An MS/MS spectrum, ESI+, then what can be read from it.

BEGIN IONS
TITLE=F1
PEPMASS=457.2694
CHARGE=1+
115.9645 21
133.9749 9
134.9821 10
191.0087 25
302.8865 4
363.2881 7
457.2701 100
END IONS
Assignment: Ion formula probably C22H43NaO6P+. Confidence 0.59. tR 8.1 min.
Ranked candidates for C22H43O6P [M+Na]+: 14% CCCCCCCCCCCCCCCCCC(=O)OCC1COP(=O)(OC)O1 (in silico) | 86% something else

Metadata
Sample origin: Mus musculus
Mass spectrometer: Q Exactive
Sample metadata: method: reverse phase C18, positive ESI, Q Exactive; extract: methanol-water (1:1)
Study: ABX 3D Mouse Plates 1-16
Tags: 3DMouse
MassIVE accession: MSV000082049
